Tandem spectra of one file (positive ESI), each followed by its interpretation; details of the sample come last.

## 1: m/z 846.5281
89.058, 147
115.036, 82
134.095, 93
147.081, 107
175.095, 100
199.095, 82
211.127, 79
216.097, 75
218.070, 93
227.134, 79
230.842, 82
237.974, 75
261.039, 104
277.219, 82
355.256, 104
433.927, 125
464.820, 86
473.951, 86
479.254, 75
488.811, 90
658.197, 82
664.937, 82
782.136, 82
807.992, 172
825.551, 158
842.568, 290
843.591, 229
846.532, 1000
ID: Small ions: 89.058 C4H9O2+. Possible markers: 89.058 (polyethylene glycol unit). Retention 8.9 min.

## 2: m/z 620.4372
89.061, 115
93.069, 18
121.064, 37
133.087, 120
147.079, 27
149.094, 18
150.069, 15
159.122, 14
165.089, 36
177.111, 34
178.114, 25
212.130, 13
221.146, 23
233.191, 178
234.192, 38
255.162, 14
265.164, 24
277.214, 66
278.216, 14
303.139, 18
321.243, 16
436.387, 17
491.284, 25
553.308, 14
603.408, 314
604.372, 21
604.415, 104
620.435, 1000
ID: [M+NH4]+ of C32H58O10; best candidate, uncertain: Igepal CA, CC(C)(C)CC(C)(C)c1ccc(OCCOCCOCCOCCOCCOCCOCCOCCOCCO)cc1. Class: Benzene and substituted derivatives. Retention 8.9 min.
Possible structures for C32H58O10 [M+NH4]+ (probability): Igepal CA, CC(C)(C)CC(C)(C)c1ccc(OCCOCCOCCOCCOCCOCCOCCOCCOCCO)cc1 (57%); CCCCCCCCc1ccc(OCCOCCOCCOCCOCCOCCOCCOCCOCCO)cc1 (13%); other (30%)
Assigned peaks: 620.435 = C32H62NO10+ precursor; 603.408 = C32H59O10+ (loss of NH3); 491.284 = C24H43O10+; 303.139 = C21H19O2+; 277.214 = C18H29O2+; 265.164 = C12H25O6+; 165.089 = C10H13O2+; 147.079 = C10H11O+; 133.087 = C6H13O3+; 121.064 = C8H9O+; 93.069 = C7H9+

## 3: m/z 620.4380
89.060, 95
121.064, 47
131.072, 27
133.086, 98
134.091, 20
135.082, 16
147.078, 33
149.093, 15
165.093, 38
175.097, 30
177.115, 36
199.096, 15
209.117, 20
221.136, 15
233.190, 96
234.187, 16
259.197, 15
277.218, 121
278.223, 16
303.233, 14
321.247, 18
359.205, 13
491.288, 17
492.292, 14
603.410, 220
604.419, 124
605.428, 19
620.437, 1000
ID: [M+NH4]+ of C32H58O10; best candidate, uncertain: Igepal CA, CC(C)(C)CC(C)(C)c1ccc(OCCOCCOCCOCCOCCOCCOCCOCCOCCO)cc1. Class: Benzene and substituted derivatives. Retention 8.9 min.
Possible structures for C32H58O10 [M+NH4]+ (probability): Igepal CA, CC(C)(C)CC(C)(C)c1ccc(OCCOCCOCCOCCOCCOCCOCCOCCOCCO)cc1 (57%); CCCCCCCCc1ccc(OCCOCCOCCOCCOCCOCCOCCOCCOCCO)cc1 (13%); other (30%)
Assigned peaks: 620.437 = C32H62NO10+ precursor; 603.410 = C32H59O10+ (loss of NH3); 491.288 = C24H43O10+; 359.205 = C18H31O7+; 303.233 = C20H31O2+; 277.218 = C18H29O2+; 221.136 = C10H21O5+; 209.117 = C12H17O3+; 199.096 = C10H15O4+; 175.097 = C8H15O4+; 147.078 = C10H11O+; 133.086 = C6H13O3+; 121.064 = C8H9O+; 89.060 = C4H9O2+

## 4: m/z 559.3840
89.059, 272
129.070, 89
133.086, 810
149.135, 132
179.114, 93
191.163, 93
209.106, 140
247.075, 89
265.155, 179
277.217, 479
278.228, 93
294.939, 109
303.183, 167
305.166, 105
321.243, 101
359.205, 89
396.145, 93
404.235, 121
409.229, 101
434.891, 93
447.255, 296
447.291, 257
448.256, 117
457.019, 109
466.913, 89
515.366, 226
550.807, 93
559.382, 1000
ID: Best ion formula, uncertain: C30H55O9+. This ion alone may not settle the call. Retention 8.8 min.
Assigned peaks: 559.382 = C30H55O9+ precursor; 447.291 = C23H43O8+; 447.255 = C22H39O9+; 359.205 = C18H31O7+; 321.243 = C20H33O3+; 277.217 = C18H29O2+; 191.163 = C10H23O3+; 133.086 = C6H13O3+; 129.070 = C10H9+; 89.059 = C4H9O2+

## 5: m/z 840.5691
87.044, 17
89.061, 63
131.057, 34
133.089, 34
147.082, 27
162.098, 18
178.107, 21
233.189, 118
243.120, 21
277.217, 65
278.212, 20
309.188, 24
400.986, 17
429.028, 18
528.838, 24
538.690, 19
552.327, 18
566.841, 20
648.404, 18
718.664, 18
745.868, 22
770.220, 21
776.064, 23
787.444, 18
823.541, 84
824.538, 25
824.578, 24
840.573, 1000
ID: Best ion formula, uncertain: C42H82NO15+. This spectrum alone may not be enough to confirm it. Retention 8.9 min.
Assigned peaks: 840.573 = C42H82NO15+ precursor; 824.538 = C41H78NO15+ (loss of CH4); 823.541 = C42H79O15+ (loss of NH3); 309.188 = C14H29O7+; 278.212 = C17H28NO2+; 277.217 = C18H29O2+; 243.120 = C12H19O5+; 178.107 = C7H16NO4+; 89.061 = C4H9O2+; 87.044 = C4H7O2+

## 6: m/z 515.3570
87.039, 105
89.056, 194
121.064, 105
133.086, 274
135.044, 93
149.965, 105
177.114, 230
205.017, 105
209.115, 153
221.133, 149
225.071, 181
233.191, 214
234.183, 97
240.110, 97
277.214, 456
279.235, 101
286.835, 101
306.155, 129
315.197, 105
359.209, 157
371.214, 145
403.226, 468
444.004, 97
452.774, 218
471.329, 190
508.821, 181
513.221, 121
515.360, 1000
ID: Best ion formula, uncertain: C28H51O8+. This scan alone may not settle the call. Retention 8.9 min.

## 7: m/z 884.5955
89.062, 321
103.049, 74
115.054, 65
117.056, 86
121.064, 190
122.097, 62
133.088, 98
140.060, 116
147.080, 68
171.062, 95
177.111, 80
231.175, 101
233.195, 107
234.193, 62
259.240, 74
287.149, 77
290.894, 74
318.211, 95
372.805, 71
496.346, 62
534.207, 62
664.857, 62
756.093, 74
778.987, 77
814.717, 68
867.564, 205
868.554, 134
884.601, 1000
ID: Precursor loses NH3 to 867.564. Small ions: 122.097 C8H12N+. Retention 8.9 min.

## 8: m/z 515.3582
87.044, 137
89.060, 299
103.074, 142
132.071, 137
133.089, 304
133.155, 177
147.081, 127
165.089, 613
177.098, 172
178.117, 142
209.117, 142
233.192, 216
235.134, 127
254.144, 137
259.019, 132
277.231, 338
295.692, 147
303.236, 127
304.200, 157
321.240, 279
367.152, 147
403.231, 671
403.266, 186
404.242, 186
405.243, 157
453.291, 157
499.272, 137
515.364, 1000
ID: Small ions: 89.060 C4H9O2+, 87.044 C4H7O2+. Possible markers: 89.060 (polyethylene glycol unit). Retention 8.9 min.

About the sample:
Source: Citrus sinensis
Instrument: maXis 4G
Study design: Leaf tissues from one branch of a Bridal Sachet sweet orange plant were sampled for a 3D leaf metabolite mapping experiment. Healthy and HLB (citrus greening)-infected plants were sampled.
Material: leaf
Extract: ethanol (100%)
Title: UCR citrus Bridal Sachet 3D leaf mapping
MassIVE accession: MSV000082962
